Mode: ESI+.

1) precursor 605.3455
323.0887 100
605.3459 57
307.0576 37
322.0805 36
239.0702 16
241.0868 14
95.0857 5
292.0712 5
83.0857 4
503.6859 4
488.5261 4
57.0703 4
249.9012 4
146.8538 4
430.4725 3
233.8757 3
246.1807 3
Tentative formulas, best first: C35H50NaO7+ (74% of fragment height). Retention time: 21.0 min.

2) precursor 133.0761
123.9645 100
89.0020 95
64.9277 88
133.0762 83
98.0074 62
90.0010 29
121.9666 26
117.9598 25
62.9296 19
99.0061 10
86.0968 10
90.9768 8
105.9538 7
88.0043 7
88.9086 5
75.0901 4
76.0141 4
Composition C8H9N2+; not identified further. Another ion of the same compound would help confirm this. Much of the strong signal is not assigned to this ion. Retention time: 23.0 min.

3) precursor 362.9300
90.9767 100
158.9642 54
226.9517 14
Likely salt cluster ion: C2H9O10SNa6+. Estimated probability 0.97. Retention time: 21.8 min.

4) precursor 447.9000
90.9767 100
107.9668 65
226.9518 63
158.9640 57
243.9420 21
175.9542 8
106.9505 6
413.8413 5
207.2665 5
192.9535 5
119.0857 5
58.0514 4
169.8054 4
Reads as inorganic or metal-containing ion. Estimated probability 0.80. Retention time: 21.9 min.

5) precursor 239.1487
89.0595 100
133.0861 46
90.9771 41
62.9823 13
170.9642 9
[M+H]+ of C10H22O6; best candidate, uncertain: pentaethylene glycol, OCCOCCOCCOCCOCCO. Estimated probability 0.65. Retention time: 21.8 min.
Candidates for C10H22O6 [M+H]+, with the chance of each: pentaethylene glycol, OCCOCCOCCOCCOCCO (0.65) | COCC(O)COCCOCCOCCO (0.03) | something else (0.32)
Annotated peaks: 133.0861 C6H13O3+ | 89.0595 C4H9O2+

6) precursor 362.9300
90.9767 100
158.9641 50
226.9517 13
Likely salt cluster ion: C2H9O10SNa6+. Estimated probability 0.97. Retention time: 21.6 min.

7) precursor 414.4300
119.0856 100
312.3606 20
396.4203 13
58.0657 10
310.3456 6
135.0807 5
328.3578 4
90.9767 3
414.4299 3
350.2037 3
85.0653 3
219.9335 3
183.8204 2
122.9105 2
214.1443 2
Composition C26H56NO2+; not identified further. Retention time: 22.8 min.

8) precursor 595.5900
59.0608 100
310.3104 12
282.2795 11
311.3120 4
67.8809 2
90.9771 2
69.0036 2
Fragments with one fitting formula: 59.0608 C2H7N2+. Tentative formulas, best first: C41H75N2+ (43% of fragment height). Retention time: 21.6 min.

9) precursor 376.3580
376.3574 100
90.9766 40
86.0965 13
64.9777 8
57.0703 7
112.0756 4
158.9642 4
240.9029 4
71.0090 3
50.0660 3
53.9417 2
Fragments with one fitting formula: 86.0965 C5H12N+, 57.0703 C4H9+. Often a marker: 86.0965 (leucine or isoleucine immonium); isomers are possible. Retention time: 20.8 min.

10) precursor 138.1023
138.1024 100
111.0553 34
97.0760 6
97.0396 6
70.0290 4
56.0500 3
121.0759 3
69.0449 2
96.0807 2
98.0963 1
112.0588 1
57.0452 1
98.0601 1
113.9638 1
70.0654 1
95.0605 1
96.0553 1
Ion C7H12N3+, likely [M+H]+ of C7H11N3; structure open. Retention time: 22.6 min.

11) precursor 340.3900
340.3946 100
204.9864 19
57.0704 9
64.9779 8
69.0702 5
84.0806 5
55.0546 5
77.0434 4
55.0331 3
Fragments with one fitting formula: 84.0806 C5H10N+, 69.0702 C5H9+, 57.0704 C4H9+, 55.0546 C4H7+. Often a marker: 84.0806 (lysine or pipecolate immonium); isomers are possible. Retention time: 22.0 min.

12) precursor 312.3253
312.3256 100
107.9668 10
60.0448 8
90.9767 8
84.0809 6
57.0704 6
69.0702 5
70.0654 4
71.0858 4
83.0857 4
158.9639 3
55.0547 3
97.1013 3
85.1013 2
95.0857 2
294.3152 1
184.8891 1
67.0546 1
Ion C20H42NO+, likely [M+H]+ of C20H41NO; structure open. Estimated probability 0.89. Retention time: 20.7 min.
Candidates for C20H41NO [M+H]+, with the chance of each: N-octadecylacetamide, CCCCCCCCCCCCCCCCCCNC(C)=O (0.54) | something else (0.46)
Annotated peaks: 312.3256 C20H42NO+ (precursor) | 294.3152 C20H40N+ (H2O lost) | 97.1013 C7H13+ | 95.0857 C7H11+ | 85.1013 C6H13+ | 84.0809 C5H10N+ | 83.0857 C6H11+ | 71.0858 C5H11+ | 70.0654 C4H8N+ | 69.0702 C5H9+ | 67.0546 C5H7+ | 60.0448 C2H6NO+ | 57.0704 C4H9+ | 55.0547 C4H7+

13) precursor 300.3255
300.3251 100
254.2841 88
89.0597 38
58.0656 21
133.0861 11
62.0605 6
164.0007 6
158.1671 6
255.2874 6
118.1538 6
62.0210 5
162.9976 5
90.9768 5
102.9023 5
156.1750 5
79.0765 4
Tentative composition C19H42NO+. Estimated probability 0.77. Retention time: 21.2 min.
Annotated peaks: 300.3251 C19H42NO+ (precursor) | 254.2841 C17H36N+ (C2H6O lost) | 156.1750 C10H22N+ | 62.0605 C2H8NO+ | 58.0656 C3H8N+

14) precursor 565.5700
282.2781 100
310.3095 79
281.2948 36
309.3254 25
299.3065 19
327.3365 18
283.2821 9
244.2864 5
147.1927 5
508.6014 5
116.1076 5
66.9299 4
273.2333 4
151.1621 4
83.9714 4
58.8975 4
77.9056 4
[M+H]+ of C36H72N2O2; probably N-[2-(hexadecanoylamino)ethyl]octadecanamide, CCCCCCCCCCCCCCCCCC(=O)NCCNC(=O)CCCCCCCCCCCCCCC or a near isomer. Estimated probability 0.73. Retention time: 22.6 min.
Candidates for C36H72N2O2 [M+H]+, with the chance of each: N-[2-(hexadecanoylamino)ethyl]octadecanamide, CCCCCCCCCCCCCCCCCC(=O)NCCNC(=O)CCCCCCCCCCCCCCC (0.73) | something else (0.27)
Annotated peaks: 327.3365 C20H43N2O+ | 310.3095 C20H40NO+ | 309.3254 C20H41N2+ | 299.3065 C18H39N2O+ | 282.2781 C18H36NO+ | 281.2948 C18H37N2+ | 116.1076 C6H14NO+

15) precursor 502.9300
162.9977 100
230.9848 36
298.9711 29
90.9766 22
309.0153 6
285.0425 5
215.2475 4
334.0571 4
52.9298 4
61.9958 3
Reads as inorganic or metal-containing ion. Estimated probability 0.80. Retention time: 21.7 min.

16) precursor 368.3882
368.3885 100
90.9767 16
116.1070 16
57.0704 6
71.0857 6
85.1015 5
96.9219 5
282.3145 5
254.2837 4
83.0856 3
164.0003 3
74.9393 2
Tentative composition C24H50NO+. Estimated probability 0.72. Retention time: 21.1 min.
Candidates for C24H49NO [M+H]+, with the chance of each: N-docosylacetamide, CCCCCCCCCCCCCCCCCCCCCCNC(C)=O (0.11) | something else (0.89)
Annotated peaks: 368.3885 C24H50NO+ (precursor) | 282.3145 C19H40N+ (C5H10O lost) | 254.2837 C17H36N+ | 116.1070 C6H14NO+ | 85.1015 C6H13+ | 83.0856 C6H11+ | 71.0857 C5H11+ | 57.0704 C4H9+

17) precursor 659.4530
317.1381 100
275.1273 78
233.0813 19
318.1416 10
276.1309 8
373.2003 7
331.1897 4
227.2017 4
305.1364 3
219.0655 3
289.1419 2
Tentative formulas, best first: C31H69N2O8P2+ (94% of fragment height). Retention time: 21.8 min.

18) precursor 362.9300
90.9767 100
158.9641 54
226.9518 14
Likely salt cluster ion: C2H9O10SNa6+. Estimated probability 0.97. Retention time: 20.6 min.

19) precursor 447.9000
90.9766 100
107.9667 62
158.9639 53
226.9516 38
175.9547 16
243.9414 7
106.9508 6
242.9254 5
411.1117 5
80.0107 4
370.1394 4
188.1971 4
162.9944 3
Reads as inorganic or metal-containing ion. Estimated probability 0.80. Retention time: 21.5 min.

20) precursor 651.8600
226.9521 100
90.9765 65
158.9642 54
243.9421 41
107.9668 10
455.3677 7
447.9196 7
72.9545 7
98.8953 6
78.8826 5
Reads as inorganic or metal-containing ion. Estimated probability 0.80. Retention time: 22.9 min.

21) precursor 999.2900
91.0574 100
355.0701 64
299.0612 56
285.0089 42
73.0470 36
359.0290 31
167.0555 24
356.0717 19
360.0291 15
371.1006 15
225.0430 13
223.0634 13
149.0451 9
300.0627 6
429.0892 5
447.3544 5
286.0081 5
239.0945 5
Reads as siloxane background ion. Estimated probability 0.95. Retention time: 22.8 min.

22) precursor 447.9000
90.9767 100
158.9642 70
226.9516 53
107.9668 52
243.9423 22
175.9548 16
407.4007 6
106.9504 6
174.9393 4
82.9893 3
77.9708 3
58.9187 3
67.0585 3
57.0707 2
Reads as inorganic or metal-containing ion. Estimated probability 0.80. Retention time: 22.7 min.

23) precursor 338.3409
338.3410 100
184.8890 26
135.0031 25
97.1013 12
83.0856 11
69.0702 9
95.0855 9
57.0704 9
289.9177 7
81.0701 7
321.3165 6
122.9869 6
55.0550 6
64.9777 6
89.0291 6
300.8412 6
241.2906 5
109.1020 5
Composition C22H44NO+; not identified further. Retention time: 21.1 min.

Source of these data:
Acquired on: Q-Exactive plus
Run type: standard
Method: MS1 resolution 17K, TOP8
Material: NIH standard mixture
Dose: concentration level 1
Data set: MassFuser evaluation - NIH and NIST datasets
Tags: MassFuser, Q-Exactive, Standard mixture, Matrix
